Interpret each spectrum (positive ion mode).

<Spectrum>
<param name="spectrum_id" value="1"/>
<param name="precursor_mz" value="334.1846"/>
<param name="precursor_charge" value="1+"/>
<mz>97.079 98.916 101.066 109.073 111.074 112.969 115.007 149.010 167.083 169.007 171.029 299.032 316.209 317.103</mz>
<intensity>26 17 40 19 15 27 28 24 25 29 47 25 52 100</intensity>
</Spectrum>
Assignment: Ion formula C15H28NO7+; adduct and structure open. A better scan would help confirm this. Some main peaks are unassigned, so the spectrum may be mixed. Retention 9.8 min.

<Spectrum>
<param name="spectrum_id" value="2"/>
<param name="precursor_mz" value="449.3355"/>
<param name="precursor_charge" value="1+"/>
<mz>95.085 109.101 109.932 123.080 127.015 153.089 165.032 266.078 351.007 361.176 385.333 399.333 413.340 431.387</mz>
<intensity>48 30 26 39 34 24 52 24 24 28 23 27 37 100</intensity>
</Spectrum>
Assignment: Low-mass fragments fit 109.101 C8H13+, 95.085 C7H11+. Retention 11.1 min.

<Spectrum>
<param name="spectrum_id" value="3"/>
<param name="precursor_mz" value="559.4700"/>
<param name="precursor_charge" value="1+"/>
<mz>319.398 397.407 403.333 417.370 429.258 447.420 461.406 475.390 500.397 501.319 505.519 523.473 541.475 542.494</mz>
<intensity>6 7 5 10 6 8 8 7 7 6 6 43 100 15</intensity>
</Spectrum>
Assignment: Tentative composition C36H63O4+. A better scan would help confirm this. Retention 10.0 min.

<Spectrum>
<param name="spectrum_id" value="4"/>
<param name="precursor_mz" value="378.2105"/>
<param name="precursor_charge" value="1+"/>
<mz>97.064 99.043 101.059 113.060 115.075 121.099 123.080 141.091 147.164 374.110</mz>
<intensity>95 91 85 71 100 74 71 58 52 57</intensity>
<ann>"C6H9O+" "C5H7O2+" "C5H9O2+" "C6H9O2+" "C6H11O2+" "" "C8H11O+" "C8H13O2+" "" ""</ann>
</Spectrum>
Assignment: Tentative composition C17H32NO8+. This spectrum alone may not be enough to confirm it. Estimated probability 0.63. Retention 9.8 min.

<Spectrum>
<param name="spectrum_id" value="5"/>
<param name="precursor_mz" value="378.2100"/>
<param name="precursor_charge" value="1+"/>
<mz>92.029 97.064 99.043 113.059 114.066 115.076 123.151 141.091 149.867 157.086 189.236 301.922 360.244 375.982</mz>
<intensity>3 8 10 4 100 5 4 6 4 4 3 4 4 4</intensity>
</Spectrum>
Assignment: Low-mass fragments fit 114.066 C4H8N3O+, 99.043 C5H7O2+, 97.064 C6H9O+. Retention 10.3 min.

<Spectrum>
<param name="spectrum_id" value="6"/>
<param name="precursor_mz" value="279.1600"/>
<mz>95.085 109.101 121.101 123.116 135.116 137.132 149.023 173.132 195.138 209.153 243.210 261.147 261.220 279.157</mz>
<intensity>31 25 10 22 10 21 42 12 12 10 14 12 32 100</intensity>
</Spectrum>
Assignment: Low-mass fragments fit 173.132 C13H17+, 137.132 C10H17+, 135.116 C10H15+, 123.116 C9H15+, 121.101 C9H13+, 109.101 C8H13+, 95.085 C7H11+. Retention 10.1 min.

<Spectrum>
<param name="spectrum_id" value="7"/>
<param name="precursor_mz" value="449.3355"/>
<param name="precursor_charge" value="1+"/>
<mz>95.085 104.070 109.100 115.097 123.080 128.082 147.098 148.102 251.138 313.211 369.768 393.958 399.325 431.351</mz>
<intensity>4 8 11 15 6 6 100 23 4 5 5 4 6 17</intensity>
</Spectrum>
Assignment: Tentative composition C26H45N2O4+. A better scan would help confirm this. Some main peaks are unassigned, so the spectrum may be mixed. Retention 11.6 min.

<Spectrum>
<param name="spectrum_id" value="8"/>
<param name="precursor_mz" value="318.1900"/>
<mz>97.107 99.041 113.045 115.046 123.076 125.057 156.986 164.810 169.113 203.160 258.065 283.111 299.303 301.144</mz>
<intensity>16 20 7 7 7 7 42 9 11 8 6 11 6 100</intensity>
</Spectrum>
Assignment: Ion formula C15H28NO6+; adduct and structure open. A better scan would help confirm this. Some main peaks are unassigned, so the spectrum may be mixed. Retention 10.5 min.

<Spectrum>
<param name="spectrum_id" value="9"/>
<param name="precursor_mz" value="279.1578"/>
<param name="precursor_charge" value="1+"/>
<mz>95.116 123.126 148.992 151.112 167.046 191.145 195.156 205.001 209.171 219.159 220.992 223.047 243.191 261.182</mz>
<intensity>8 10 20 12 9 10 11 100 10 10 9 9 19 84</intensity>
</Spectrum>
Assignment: Ion formula C16H23O4+; adduct and structure open. A better scan would help confirm this. Some main peaks are unassigned, so the spectrum may be mixed. Retention 10.7 min.

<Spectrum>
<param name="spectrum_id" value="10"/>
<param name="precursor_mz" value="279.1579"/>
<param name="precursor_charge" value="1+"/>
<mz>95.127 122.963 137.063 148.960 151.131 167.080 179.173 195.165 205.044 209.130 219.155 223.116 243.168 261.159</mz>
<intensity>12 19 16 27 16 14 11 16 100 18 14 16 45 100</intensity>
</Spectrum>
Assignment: Ion formula C16H23O4+; adduct and structure open. A better scan would help confirm this. Some main peaks are unassigned, so the spectrum may be mixed. Retention 10.9 min.

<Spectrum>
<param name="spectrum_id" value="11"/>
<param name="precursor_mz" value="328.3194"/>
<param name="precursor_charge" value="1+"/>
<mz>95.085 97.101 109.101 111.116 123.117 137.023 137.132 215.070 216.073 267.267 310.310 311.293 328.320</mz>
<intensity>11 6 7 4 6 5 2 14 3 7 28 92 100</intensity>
<ann>"C7H11+" "C7H13+" "C8H13+" "C8H15+" "C9H15+" "" "" "" "" "C18H35O+ (C2H7NO lost)" "C20H40NO+ (H2O lost)" "C20H39O2+ (NH3 lost)" "precursor"</ann>
</Spectrum>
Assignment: Likely NAE 18:0, CCCCCCCCCCCCCCCCCC(=O)NCCO or a close isomer (C20H41NO2, [M+H]+). Estimated probability 0.70. Retention 10.8 min.
Ranked candidates for C20H41NO2 [M+H]+: NAE 18:0, CCCCCCCCCCCCCCCCCC(=O)NCCO, p=70%; other, p=30%

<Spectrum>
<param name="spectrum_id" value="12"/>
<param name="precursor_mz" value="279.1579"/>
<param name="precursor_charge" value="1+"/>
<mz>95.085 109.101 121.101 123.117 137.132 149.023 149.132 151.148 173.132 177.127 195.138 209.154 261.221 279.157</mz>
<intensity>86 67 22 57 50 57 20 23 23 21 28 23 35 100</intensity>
<ann>"C7H11+" "C8H13+" "C9H13+" "C9H15+" "C10H17+" "C8H5O3+" "C11H17+" "C11H19+" "C13H17+" "C12H17O+" "C12H19O2+ (C4H4O2 lost)" "C13H21O2+ (C3H2O2 lost)" "" "precursor"</ann>
</Spectrum>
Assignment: Ion formula C16H23O4+; adduct and structure open. A better scan would help confirm this. Estimated probability 0.90. Retention 10.9 min.

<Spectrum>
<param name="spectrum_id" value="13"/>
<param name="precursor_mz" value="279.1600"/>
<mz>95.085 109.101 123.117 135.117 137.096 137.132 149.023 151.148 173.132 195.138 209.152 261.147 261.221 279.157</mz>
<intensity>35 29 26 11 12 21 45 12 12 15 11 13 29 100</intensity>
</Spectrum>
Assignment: Formula candidates: C13H27O4S+, score 0.65. If right, neutral C13H26O4S, [M+H]+. Assuming C13H27O4S+: peaks explained: 209.152 C13H21O2+, 195.138 C12H19O2+, 173.132 C13H17+, 151.148 C11H19+, 137.132 C10H17+, 137.096 C9H13O+, 135.117 C10H15+, 123.117 C9H15+, 109.101 C8H13+, 95.085 C7H11+. Retention 9.9 min.

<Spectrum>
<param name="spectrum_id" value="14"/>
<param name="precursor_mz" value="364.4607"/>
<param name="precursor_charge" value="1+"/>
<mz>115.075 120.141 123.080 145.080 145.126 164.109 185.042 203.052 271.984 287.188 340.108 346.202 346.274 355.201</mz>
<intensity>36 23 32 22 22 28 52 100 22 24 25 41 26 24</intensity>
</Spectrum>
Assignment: Low-mass fragments fit 123.080 C8H11O+, 115.075 C6H11O2+. Retention 11.0 min.

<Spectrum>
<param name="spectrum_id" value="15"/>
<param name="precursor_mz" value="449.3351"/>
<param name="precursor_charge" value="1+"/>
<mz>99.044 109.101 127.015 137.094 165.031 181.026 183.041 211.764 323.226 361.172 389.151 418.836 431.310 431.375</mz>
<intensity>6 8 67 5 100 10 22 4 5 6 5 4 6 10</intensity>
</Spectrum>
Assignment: Tentative composition C26H45N2O4+. A better scan would help confirm this. Retention 11.2 min.

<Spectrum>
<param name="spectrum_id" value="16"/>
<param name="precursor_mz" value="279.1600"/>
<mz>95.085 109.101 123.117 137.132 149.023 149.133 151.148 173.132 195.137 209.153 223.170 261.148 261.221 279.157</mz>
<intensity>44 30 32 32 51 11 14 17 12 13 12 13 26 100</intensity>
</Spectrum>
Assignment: Formula candidates: C13H27O4S+, score 0.54. If right, neutral C13H26O4S, [M+H]+. Assuming C13H27O4S+: fragment formulas: 209.153 C13H21O2+, 195.137 C12H19O2+, 173.132 C13H17+, 151.148 C11H19+, 149.133 C11H17+, 137.132 C10H17+, 123.117 C9H15+, 109.101 C8H13+, 95.085 C7H11+. Retention 11.6 min.

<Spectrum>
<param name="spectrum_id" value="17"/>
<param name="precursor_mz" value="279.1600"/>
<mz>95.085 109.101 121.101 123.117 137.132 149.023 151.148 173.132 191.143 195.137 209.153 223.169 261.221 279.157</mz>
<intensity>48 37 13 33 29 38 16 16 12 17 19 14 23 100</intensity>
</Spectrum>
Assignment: Formula candidates: C13H27O4S+, score 0.64. If right, neutral C13H26O4S, [M+H]+. Assuming C13H27O4S+: fragment formulas: 209.153 C13H21O2+, 195.137 C12H19O2+, 191.143 C13H19O+, 173.132 C13H17+, 151.148 C11H19+, 137.132 C10H17+, 123.117 C9H15+, 121.101 C9H13+, 109.101 C8H13+, 95.085 C7H11+. Retention 11.0 min.

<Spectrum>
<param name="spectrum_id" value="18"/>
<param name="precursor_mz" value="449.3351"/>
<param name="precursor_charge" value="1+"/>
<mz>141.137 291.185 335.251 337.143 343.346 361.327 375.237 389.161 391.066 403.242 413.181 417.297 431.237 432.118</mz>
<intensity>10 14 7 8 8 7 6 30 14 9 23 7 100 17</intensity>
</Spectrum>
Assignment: Tentative composition C26H45N2O4+. A better scan would help confirm this. Some main peaks are unassigned, so the spectrum may be mixed. Retention 11.4 min.

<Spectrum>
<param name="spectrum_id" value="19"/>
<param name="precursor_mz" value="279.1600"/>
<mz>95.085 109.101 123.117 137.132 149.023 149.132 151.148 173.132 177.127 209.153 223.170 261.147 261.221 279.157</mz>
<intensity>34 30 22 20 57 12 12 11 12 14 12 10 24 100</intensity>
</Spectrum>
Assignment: Formula candidates: C13H27O4S+, score 0.69. If right, neutral C13H26O4S, [M+H]+. Assuming C13H27O4S+: peaks explained: 209.153 C13H21O2+, 177.127 C12H17O+, 173.132 C13H17+, 151.148 C11H19+, 149.132 C11H17+, 137.132 C10H17+, 123.117 C9H15+, 109.101 C8H13+, 95.085 C7H11+. Retention 11.4 min.

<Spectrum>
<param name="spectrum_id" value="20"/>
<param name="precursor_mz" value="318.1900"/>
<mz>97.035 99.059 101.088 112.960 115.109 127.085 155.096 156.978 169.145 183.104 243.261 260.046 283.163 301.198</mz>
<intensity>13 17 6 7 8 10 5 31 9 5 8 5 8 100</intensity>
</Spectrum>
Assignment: Ion formula C15H28NO6+; adduct and structure open. A better scan would help confirm this. Some main peaks are unassigned, so the spectrum may be mixed. Retention 10.3 min.

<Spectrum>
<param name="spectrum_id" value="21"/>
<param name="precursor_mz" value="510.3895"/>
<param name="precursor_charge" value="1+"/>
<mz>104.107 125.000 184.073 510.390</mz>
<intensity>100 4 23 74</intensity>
<ann>"C5H14NO+" "C2H6O4P+" "C5H15NO4P+" "precursor"</ann>
</Spectrum>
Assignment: Probably LPC O-18:0, C26H56NO6P, as [M+H]+. Estimated probability 0.76. Retention 9.8 min.

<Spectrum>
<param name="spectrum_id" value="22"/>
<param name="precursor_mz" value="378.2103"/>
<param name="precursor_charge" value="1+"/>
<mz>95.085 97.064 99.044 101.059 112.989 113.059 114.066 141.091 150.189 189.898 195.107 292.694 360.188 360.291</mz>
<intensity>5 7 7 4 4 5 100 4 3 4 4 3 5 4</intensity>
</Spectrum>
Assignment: Low-mass fragments fit 114.066 C4H8N3O+, 99.044 C5H7O2+. Retention 10.1 min.

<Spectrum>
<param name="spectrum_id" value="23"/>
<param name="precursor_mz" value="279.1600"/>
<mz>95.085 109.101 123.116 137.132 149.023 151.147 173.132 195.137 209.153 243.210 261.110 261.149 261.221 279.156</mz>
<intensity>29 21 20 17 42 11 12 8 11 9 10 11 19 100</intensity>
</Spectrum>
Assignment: Formula candidates: C13H27O4S+, score 0.59. If right, neutral C13H26O4S, [M+H]+. Assuming C13H27O4S+: assigned ions: 209.153 C13H21O2+, 195.137 C12H19O2+, 173.132 C13H17+, 151.147 C11H19+, 137.132 C10H17+, 123.116 C9H15+, 109.101 C8H13+, 95.085 C7H11+. Retention 11.2 min.

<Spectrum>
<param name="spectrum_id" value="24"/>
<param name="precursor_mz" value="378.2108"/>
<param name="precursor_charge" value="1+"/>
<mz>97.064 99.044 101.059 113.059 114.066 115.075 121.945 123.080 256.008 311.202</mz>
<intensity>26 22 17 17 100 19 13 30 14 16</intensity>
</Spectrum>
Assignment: Low-mass fragments fit 123.080 C8H11O+, 115.075 C6H11O2+, 114.066 C4H8N3O+, 113.059 C6H9O2+, 99.044 C5H7O2+. Retention 10.6 min.

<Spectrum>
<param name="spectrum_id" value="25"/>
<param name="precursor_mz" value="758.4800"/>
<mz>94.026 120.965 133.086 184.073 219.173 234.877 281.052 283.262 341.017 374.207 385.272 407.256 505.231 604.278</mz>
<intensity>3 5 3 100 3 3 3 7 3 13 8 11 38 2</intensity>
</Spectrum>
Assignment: Formula candidates: C43H68NO10+, score 0.63. If right, neutral C43H67NO10, [M+H]+. Assuming C43H68NO10+: fragment formulas: 407.256 C27H35O3+, 385.272 C25H37O3+, 283.262 C18H35O2+. Retention 10.5 min.

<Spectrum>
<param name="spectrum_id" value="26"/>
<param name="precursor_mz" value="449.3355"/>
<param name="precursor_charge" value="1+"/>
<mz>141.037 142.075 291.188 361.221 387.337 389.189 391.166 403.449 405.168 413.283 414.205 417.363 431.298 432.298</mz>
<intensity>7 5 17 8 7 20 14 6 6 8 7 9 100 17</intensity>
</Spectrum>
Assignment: Tentative composition C26H45N2O4+. A better scan would help confirm this. Some main peaks are unassigned, so the spectrum may be mixed. Retention 11.6 min.

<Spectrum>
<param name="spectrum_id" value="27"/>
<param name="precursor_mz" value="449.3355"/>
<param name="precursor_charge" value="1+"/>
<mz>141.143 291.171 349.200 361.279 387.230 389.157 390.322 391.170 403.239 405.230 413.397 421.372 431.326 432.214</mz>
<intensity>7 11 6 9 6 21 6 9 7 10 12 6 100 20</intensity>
<ann>"" "" "" "" "" "" "" "" "" "" "" "" "C26H43N2O3+ (H2O lost)" ""</ann>
</Spectrum>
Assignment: Tentative composition C26H45N2O4+. Estimated probability 0.86. Retention 11.1 min.

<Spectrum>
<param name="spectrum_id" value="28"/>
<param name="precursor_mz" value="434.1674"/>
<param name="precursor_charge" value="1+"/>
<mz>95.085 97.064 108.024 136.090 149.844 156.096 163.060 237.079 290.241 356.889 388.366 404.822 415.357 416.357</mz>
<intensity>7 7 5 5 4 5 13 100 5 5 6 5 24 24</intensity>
<ann>"C7H11+" "C6H9O+" "C6H3FN+" "C4H14N3S+" "" "" "" "C15H11NO2+•" "" "" "" "" "" ""</ann>
</Spectrum>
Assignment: [M+H]+ of C22H25F2N3O2S; a weak lead is Lubeluzole, CN(c1nc2ccccc2s1)C1CCN(CC(O)COc2ccc(F)c(F)c2)CC1 or something close to it. A better scan would help confirm this. Estimated probability 0.68. Retention 10.0 min.
Ranked candidates for C22H25F2N3O2S [M+H]+: Lubeluzole, CN(c1nc2ccccc2s1)C1CCN(CC(O)COc2ccc(F)c(F)c2)CC1, p=37%; other, p=63%

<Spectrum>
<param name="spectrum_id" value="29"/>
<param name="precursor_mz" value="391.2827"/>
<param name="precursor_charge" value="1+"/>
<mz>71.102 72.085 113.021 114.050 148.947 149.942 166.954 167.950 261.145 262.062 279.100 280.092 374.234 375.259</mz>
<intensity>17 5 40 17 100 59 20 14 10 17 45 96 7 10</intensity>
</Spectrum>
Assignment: Tentative composition C24H39O4+. A better scan would help confirm this. Some main peaks are unassigned, so the spectrum may be mixed. Retention 11.5 min.

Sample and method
Species: Homo sapiens
Instrument: LTQ Velos ETD
Study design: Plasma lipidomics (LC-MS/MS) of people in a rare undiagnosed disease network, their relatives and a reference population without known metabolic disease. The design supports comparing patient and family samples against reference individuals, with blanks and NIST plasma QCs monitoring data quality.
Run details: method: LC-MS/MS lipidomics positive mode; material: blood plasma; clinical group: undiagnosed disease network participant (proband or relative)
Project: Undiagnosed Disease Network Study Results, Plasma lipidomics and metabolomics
